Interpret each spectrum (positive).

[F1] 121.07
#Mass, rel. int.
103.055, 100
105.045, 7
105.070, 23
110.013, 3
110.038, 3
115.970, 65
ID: No confident formula. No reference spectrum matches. Eluted at 0.8 min.

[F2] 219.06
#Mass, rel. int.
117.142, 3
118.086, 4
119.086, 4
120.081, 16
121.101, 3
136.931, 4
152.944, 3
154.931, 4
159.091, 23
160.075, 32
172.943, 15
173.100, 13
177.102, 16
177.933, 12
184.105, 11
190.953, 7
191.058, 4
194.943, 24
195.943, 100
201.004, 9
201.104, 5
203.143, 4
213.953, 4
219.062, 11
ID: Small ions: 159.091 C10H11N2+, 120.081 C8H10N+. No confident formula. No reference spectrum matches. Eluted at 1.2 min.

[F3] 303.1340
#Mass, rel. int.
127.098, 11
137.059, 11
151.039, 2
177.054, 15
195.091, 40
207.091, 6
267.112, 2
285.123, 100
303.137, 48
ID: Small ions: 127.098 C5H11N4+. No confident formula. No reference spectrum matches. Eluted at 1.1 min.

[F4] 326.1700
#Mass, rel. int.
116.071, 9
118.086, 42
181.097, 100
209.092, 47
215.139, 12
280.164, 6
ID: Small ions: 118.086 C5H12NO2+, 116.071 C5H10NO2+. No confident formula. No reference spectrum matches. Eluted at 0.9 min.

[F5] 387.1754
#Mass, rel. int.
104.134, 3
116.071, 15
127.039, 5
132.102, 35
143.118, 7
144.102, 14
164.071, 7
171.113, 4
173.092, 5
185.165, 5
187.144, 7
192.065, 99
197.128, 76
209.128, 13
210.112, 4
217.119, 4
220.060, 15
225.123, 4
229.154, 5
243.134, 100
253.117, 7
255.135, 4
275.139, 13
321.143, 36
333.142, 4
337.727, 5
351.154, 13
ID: Small ions: 144.102 C7H14NO2+, 143.118 C7H15N2O+, 132.102 C6H14NO2+, 116.071 C5H10NO2+. No confident formula. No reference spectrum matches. Eluted at 0.8 min.

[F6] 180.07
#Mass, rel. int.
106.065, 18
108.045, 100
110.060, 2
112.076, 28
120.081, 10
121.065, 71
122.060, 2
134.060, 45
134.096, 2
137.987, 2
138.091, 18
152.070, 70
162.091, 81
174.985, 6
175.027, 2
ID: Small ions: 120.081 C8H10N+, 106.065 C7H8N+. No confident formula. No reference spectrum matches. Eluted at 0.6 min.

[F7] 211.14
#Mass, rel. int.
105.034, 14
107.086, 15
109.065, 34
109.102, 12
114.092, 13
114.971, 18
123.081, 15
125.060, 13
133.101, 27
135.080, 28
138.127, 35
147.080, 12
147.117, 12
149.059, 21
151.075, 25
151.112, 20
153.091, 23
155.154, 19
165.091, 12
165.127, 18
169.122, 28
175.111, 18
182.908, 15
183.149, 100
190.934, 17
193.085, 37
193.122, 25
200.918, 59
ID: Small ions: 155.154 C9H19N2+, 138.127 C9H16N+, 114.092 C6H12NO+. No confident formula. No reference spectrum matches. Eluted at 0.7 min.

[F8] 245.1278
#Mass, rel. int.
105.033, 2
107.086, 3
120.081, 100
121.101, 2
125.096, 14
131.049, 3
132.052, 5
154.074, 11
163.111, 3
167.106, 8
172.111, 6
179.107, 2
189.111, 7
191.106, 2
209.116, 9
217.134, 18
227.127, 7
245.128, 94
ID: Small ions: 125.096 C8H13O+, 120.081 C8H10N+. No confident formula. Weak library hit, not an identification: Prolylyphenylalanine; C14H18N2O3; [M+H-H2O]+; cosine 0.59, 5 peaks. Eluted at 1.3 min.

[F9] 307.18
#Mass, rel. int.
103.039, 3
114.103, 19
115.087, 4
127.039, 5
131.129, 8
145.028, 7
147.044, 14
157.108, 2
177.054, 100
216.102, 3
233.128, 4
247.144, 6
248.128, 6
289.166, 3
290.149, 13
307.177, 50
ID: Small ions: 131.129 C5H15N4+, 114.103 C5H12N3+. No confident formula. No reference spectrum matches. Eluted at 0.9 min.

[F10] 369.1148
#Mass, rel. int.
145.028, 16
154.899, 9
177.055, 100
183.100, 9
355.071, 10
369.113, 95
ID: No confident formula. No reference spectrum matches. Eluted at 1.0 min.

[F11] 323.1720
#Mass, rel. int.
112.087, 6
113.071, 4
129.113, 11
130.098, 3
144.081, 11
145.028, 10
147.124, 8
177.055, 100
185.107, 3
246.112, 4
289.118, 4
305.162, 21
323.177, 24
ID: Small ions: 147.124 C5H15N4O+, 144.081 C10H10N+, 129.113 C5H13N4+. No confident formula. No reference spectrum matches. Eluted at 0.7 min.

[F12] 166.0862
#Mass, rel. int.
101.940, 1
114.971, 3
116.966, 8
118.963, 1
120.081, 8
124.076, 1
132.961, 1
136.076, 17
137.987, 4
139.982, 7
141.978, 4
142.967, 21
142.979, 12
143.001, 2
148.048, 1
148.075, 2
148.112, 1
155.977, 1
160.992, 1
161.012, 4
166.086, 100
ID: Small ions: 136.076 C8H10NO+, 120.081 C8H10N+. No confident formula. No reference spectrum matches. Eluted at 1.2 min.

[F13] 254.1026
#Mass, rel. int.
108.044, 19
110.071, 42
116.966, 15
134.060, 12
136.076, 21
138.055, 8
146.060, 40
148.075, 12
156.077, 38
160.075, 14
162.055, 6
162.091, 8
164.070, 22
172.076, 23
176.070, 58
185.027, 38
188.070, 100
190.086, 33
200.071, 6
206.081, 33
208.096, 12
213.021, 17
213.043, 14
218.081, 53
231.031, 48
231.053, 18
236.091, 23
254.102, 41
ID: Small ions: 138.055 C7H8NO2+, 136.076 C8H10NO+, 110.071 C5H8N3+, 108.044 C6H6NO+. No confident formula. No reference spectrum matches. Eluted at 0.6 min.

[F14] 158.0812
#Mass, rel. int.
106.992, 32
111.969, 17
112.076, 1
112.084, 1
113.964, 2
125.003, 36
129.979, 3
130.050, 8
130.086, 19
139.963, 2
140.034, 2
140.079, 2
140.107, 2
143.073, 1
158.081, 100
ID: Small ions: 130.086 C6H12NO2+, 130.050 C5H8NO3+. No confident formula. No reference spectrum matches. Eluted at 0.6 min.

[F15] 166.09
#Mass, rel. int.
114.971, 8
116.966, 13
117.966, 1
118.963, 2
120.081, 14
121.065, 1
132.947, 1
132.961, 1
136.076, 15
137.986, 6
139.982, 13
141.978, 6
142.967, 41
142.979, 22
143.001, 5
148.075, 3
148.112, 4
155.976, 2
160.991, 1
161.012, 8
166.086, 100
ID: No confident formula. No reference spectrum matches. Eluted at 1.1 min.

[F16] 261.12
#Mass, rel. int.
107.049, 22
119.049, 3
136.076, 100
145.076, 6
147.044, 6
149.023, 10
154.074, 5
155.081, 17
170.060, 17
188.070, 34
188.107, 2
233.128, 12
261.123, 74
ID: Small ions: 155.081 C7H11N2O2+, 136.076 C8H10NO+, 107.049 C7H7O+. No confident formula. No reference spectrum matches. Eluted at 0.7 min.

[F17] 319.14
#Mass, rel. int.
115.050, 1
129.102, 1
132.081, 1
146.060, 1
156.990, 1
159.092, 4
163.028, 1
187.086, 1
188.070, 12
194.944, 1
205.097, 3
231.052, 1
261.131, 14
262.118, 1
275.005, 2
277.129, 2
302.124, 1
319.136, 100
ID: Small ions: 159.092 C10H11N2+. No confident formula. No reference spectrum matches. Eluted at 0.9 min.

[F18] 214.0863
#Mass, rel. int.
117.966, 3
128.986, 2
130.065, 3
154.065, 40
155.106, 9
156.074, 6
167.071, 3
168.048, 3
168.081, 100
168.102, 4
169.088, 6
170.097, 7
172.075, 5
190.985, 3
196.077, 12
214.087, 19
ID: Small ions: 170.097 C12H12N+. No confident formula. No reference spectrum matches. Eluted at 1.0 min.

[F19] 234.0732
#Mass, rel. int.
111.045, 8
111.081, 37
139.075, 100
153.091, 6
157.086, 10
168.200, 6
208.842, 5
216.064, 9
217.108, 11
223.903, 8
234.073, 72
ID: Small ions: 157.086 C8H13O3+, 111.081 C7H11O+, 111.045 C6H7O2+. No confident formula. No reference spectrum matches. Eluted at 1.1 min.

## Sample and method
Organisms in the study include: Homo sapiens, Felis catus
Acquired on: qExactive
This injection: method: C18 reversed phase, positive mode, QExactive, data-dependent MS/MS; extract: 70% methanol swab extract
Project: Fermentation Festival Samples GNPS
Accession: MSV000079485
